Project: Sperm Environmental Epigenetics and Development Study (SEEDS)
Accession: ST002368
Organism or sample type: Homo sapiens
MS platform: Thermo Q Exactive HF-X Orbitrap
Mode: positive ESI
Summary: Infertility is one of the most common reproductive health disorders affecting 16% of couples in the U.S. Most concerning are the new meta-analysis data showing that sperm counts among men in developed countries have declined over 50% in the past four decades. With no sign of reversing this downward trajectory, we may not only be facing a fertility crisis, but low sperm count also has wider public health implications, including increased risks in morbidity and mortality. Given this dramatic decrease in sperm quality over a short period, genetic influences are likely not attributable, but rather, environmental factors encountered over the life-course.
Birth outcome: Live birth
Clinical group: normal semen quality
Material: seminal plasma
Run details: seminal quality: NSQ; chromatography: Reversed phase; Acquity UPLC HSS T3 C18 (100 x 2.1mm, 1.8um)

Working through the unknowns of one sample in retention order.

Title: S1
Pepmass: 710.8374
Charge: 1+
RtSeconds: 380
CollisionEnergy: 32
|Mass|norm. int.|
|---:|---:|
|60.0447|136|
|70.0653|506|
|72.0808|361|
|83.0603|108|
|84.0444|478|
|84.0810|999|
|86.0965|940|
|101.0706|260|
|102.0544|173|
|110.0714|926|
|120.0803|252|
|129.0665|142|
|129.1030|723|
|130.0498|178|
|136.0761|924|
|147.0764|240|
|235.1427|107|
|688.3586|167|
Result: Fragments with one fitting formula: 147.0764 C5H11N2O3+, 136.0761 C8H10NO+, 130.0498 C5H8NO3+, 129.0665 C5H9N2O2+, 120.0803 C8H10N+, 110.0714 C5H8N3+, 101.0706 C4H9N2O+, 86.0965 C5H12N+, 84.0810 C5H10N+, 84.0444 C4H6NO+, 83.0603 C4H7N2+, 72.0808 C4H10N+, 70.0653 C4H8N+, 60.0447 C2H6NO+. Possible markers: 136.0761 (tyrosine immonium), 120.0803 (phenylalanine immonium), 110.0714 (histidine immonium). No formula scored well. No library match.

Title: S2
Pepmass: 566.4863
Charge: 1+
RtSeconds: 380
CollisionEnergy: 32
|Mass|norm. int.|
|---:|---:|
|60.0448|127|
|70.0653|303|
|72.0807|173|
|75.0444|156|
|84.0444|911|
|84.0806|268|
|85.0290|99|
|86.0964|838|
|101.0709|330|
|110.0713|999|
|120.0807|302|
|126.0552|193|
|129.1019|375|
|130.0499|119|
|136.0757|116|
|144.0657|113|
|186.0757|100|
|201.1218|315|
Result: Fragments with one fitting formula: 144.0657 C6H10NO3+, 136.0757 C8H10NO+, 130.0499 C5H8NO3+, 129.1019 C6H13N2O+, 126.0552 C6H8NO2+, 120.0807 C8H10N+, 110.0713 C5H8N3+, 101.0709 C4H9N2O+, 86.0964 C5H12N+, 85.0290 C4H5O2+, 84.0806 C5H10N+, 84.0444 C4H6NO+, 75.0444 C3H7O2+, 72.0807 C4H10N+, 70.0653 C4H8N+, 60.0448 C2H6NO+. Possible markers: 120.0807 (phenylalanine immonium), 110.0713 (histidine immonium), 86.0964 (leucine or isoleucine immonium). No formula scored well. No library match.

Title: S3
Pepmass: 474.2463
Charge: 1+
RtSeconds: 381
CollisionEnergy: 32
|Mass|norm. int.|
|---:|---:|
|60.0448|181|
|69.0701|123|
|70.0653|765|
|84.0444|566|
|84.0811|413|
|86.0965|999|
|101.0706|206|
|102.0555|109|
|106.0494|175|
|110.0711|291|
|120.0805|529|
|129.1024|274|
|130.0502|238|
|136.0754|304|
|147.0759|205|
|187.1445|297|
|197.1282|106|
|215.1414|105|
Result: Fragments with one fitting formula: 147.0759 C5H11N2O3+, 136.0754 C8H10NO+, 130.0502 C5H8NO3+, 129.1024 C6H13N2O+, 120.0805 C8H10N+, 110.0711 C5H8N3+, 106.0494 C3H8NO3+, 102.0555 C4H8NO2+, 101.0706 C4H9N2O+, 86.0965 C5H12N+, 84.0811 C5H10N+, 84.0444 C4H6NO+, 70.0653 C4H8N+, 69.0701 C5H9+, 60.0448 C2H6NO+. Possible markers: 136.0754 (tyrosine immonium), 120.0805 (phenylalanine immonium), 110.0711 (histidine immonium). No formula scored well. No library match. The spectrum may be mixed.

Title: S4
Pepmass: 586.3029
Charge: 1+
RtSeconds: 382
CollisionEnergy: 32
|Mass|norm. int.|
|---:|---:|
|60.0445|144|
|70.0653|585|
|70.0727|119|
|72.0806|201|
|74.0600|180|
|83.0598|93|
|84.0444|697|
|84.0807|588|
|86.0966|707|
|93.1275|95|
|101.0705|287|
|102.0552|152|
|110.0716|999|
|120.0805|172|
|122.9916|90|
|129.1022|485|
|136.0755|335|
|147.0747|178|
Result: Fragments with one fitting formula: 136.0755 C8H10NO+, 129.1022 C6H13N2O+, 120.0805 C8H10N+, 110.0716 C5H8N3+, 102.0552 C4H8NO2+, 101.0705 C4H9N2O+, 86.0966 C5H12N+, 84.0807 C5H10N+, 84.0444 C4H6NO+, 74.0600 C3H8NO+, 72.0806 C4H10N+, 70.0653 C4H8N+, 60.0445 C2H6NO+. Possible markers: 136.0755 (tyrosine immonium), 120.0805 (phenylalanine immonium), 110.0716 (histidine immonium). Candidate ion formulas, none certain: C33H40N5O5+ (score 0.12, explains 87%). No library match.

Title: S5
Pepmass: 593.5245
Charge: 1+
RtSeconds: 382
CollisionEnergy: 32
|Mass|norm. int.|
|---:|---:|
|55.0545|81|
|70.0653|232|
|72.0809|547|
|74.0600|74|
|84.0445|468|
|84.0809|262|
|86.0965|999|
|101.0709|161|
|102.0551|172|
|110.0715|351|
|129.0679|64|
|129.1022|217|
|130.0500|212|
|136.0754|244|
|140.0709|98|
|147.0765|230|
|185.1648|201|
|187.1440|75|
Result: Candidate ion formulas, none certain: C36H69N2O4+ (score 0.61, explains 88%). Assuming C36H69N2O4+: fragments: 187.1440 C9H19N2O2+, 185.1648 C10H21N2O+, 147.0765 C5H11N2O3+, 140.0709 C7H10NO2+, 136.0754 C8H10NO+, 130.0500 C5H8NO3+, 129.1022 C6H13N2O+, 102.0551 C4H8NO2+, 101.0709 C4H9N2O+, 86.0965 C5H12N+, 84.0809 C5H10N+, 84.0445 C4H6NO+, 74.0600 C3H8NO+, 72.0809 C4H10N+, 70.0653 C4H8N+, 55.0545 C4H7+. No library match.

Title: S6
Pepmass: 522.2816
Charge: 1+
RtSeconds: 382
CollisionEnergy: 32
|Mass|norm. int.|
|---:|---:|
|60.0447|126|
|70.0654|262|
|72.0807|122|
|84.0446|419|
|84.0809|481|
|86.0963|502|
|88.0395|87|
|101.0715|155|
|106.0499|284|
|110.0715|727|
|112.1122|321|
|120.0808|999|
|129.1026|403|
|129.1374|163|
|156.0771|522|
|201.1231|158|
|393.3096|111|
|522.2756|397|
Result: Likely formula C26H39N3O8 ([M+H]+, ion C26H40N3O8+). The spectrum may be mixed.
Peaks: 60.0447 C2H6NO+ | 70.0654 C4H8N+ | 72.0807 C4H10N+ | 84.0446 C4H6NO+ | 84.0809 C5H10N+ | 86.0963 C5H12N+ | 88.0395 C3H6NO2+ | 101.0715 C4H9N2O+ | 106.0499 C3H8NO3+ | 110.0715 C5H8N3+ | 112.1122 C7H14N+ | 120.0808 C8H10N+ | 129.1026 C6H13N2O+ | 156.0771 C6H10N3O2+ | 201.1231 C9H17N2O3+ | 522.2756 precursor

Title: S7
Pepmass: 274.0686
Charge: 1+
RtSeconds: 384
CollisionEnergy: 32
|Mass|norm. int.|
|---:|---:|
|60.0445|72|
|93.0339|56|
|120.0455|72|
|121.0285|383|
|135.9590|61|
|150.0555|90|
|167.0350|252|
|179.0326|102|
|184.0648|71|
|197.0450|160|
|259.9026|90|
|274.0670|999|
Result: Fragments with one fitting formula: 93.0339 C6H5O+, 60.0445 C2H6NO+. No formula scored well. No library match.

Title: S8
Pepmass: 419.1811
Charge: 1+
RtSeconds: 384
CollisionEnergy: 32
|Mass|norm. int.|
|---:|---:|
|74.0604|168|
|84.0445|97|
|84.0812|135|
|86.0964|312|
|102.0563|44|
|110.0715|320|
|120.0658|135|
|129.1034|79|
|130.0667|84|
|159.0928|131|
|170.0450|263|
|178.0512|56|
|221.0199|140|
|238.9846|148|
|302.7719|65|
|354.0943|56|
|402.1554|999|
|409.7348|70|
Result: Precursor loses NH3 to 402.1554. Fragments with one fitting formula: 170.0450 C7H8NO4+, 120.0658 C4H10NO3+, 110.0715 C5H8N3+, 86.0964 C5H12N+, 84.0812 C5H10N+, 84.0445 C4H6NO+, 74.0604 C3H8NO+. Possible markers: 110.0715 (histidine immonium), 86.0964 (leucine or isoleucine immonium). No formula scored well. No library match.

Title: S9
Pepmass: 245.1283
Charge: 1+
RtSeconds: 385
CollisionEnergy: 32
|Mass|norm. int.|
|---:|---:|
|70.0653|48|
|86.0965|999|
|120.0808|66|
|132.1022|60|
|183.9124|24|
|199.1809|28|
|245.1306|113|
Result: [M+H]+ of C14H16N2O2; a weak lead is cyclo(L-Phe-D-Pro), O=C1NC(Cc2ccccc2)C(=O)N2CCCC12 or something close to it. The spectrum may be mixed.
Peaks: 70.0653 C4H8N+ | 86.0965 C5H12N+ | 120.0808 C8H10N+ | 245.1306 precursor
Possible structures for C14H16N2O2 [M+H]+ (probability): cyclo(L-Phe-D-Pro), O=C1NC(Cc2ccccc2)C(=O)N2CCCC12: 65% | something else: 35%

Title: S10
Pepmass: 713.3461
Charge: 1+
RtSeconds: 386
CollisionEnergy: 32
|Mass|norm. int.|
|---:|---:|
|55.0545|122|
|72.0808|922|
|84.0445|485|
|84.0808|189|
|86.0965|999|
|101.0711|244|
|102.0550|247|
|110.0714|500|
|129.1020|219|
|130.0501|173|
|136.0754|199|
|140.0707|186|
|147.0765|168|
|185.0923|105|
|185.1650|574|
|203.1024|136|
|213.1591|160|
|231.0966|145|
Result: Fragments with one fitting formula: 147.0765 C5H11N2O3+, 140.0707 C7H10NO2+, 136.0754 C8H10NO+, 130.0501 C5H8NO3+, 129.1020 C6H13N2O+, 110.0714 C5H8N3+, 102.0550 C4H8NO2+, 101.0711 C4H9N2O+, 86.0965 C5H12N+, 84.0808 C5H10N+, 84.0445 C4H6NO+, 72.0808 C4H10N+, 55.0545 C4H7+. Possible markers: 136.0754 (tyrosine immonium), 110.0714 (histidine immonium), 86.0965 (leucine or isoleucine immonium). No formula scored well. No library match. The spectrum may be mixed.

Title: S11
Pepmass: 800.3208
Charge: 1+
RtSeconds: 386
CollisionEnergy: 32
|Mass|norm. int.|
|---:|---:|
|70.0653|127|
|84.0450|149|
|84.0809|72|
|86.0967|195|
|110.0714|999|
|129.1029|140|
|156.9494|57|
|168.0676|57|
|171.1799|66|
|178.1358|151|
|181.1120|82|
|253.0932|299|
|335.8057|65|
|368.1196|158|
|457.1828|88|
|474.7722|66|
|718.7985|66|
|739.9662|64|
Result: Fragments with one fitting formula: 129.1029 C6H13N2O+, 110.0714 C5H8N3+, 86.0967 C5H12N+, 84.0809 C5H10N+, 84.0450 C4H6NO+, 70.0653 C4H8N+. Possible markers: 110.0714 (histidine immonium), 86.0967 (leucine or isoleucine immonium). No formula scored well. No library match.

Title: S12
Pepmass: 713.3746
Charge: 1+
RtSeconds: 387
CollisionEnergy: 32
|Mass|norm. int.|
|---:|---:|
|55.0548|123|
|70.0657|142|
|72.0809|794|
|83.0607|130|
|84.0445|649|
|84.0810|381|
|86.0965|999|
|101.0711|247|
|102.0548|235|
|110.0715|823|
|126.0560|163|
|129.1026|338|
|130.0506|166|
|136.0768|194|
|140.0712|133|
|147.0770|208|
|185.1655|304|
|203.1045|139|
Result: Fragments with one fitting formula: 147.0770 C5H11N2O3+, 140.0712 C7H10NO2+, 130.0506 C5H8NO3+, 129.1026 C6H13N2O+, 110.0715 C5H8N3+, 102.0548 C4H8NO2+, 101.0711 C4H9N2O+, 86.0965 C5H12N+, 84.0810 C5H10N+, 84.0445 C4H6NO+, 83.0607 C4H7N2+, 72.0809 C4H10N+, 70.0657 C4H8N+, 55.0548 C4H7+. Possible markers: 110.0715 (histidine immonium), 86.0965 (leucine or isoleucine immonium), 84.0810 (lysine or pipecolate immonium). No formula scored well. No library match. The spectrum may be mixed.

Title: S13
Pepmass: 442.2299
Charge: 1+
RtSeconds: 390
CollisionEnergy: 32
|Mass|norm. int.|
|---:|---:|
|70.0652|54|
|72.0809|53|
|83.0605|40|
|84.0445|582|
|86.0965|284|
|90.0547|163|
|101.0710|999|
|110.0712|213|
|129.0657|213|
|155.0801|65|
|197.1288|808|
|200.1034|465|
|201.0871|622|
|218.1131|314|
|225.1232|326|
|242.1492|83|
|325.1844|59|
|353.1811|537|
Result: Likely formula C19H31N5O7 ([M+H]+, ion C19H32N5O7+).
Peaks: 70.0652 C4H8N+ | 72.0809 C4H10N+ | 84.0445 C4H6NO+ | 86.0965 C5H12N+ | 90.0547 C3H8NO2+ | 101.0710 C4H9N2O+ | 110.0712 C5H8N3+ | 129.0657 C5H9N2O2+ | 197.1288 C10H17N2O2+ | 200.1034 C8H14N3O3+ | 201.0871 C8H13N2O4+ | 218.1131 C8H16N3O4+ | 225.1232 C11H17N2O3+ | 242.1492 C11H20N3O3+ | 353.1811 C16H25N4O5+ loss of C3H7NO2
Possible structures for C19H31N5O7 [M+H]+ (probability): CC(C)CC(NC(=O)C1CCC(=O)N1)C(=O)NC(CCC(N)=O)C(=O)NC(C)C(=O)O (in silico): 9% | COC(=O)CNC(=O)C(CCC(N)=O)NC(=O)C(CC(C)C)NC(=O)C1CCC(=O)N1 (in silico): 5% | something else: 86%

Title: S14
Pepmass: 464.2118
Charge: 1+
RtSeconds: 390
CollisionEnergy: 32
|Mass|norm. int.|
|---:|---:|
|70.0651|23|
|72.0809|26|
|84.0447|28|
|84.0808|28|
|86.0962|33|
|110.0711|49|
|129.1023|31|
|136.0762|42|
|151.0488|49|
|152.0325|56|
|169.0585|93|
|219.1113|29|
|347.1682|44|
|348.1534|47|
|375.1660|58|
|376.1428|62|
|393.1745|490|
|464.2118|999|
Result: Likely formula C19H31N5O7 ([M+Na]+, ion C19H31N5NaO7+). This ion alone may not settle the call.
Peaks: 70.0651 C4H8N+ | 72.0809 C4H10N+ | 84.0447 C4H6NO+ | 84.0808 C5H10N+ | 86.0962 C5H12N+ | 110.0711 C5H8N3+ | 129.1023 C6H13N2O+ | 136.0762 C8H10NO+ | 152.0325 C5H7NNaO3+ | 169.0585 C5H10N2NaO3+ | 219.1113 C10H16N2NaO2+ | 347.1682 C15H24N4NaO4+ | 348.1534 C15H23N3NaO5+ | 375.1660 C18H23N4O5+ loss of CH8NNaO2 | 393.1745 C16H26N4NaO6+ loss of C3H5NO | 464.2118 precursor

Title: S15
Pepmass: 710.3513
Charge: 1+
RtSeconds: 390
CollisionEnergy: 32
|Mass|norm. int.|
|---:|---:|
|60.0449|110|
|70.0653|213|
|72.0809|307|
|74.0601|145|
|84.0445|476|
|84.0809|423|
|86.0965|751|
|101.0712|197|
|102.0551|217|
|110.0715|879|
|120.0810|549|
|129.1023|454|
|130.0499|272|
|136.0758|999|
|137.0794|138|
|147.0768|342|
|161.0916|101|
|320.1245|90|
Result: Fragments with one fitting formula: 161.0916 C6H13N2O3+, 147.0768 C5H11N2O3+, 136.0758 C8H10NO+, 130.0499 C5H8NO3+, 129.1023 C6H13N2O+, 120.0810 C8H10N+, 110.0715 C5H8N3+, 102.0551 C4H8NO2+, 101.0712 C4H9N2O+, 86.0965 C5H12N+, 84.0809 C5H10N+, 84.0445 C4H6NO+, 74.0601 C3H8NO+, 72.0809 C4H10N+, 70.0653 C4H8N+, 60.0449 C2H6NO+. Possible markers: 136.0758 (tyrosine immonium), 120.0810 (phenylalanine immonium), 110.0715 (histidine immonium). Candidate ion formulas, none certain: C35H48N7O9+ (score 0.10, explains 97%). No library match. The spectrum may be mixed.
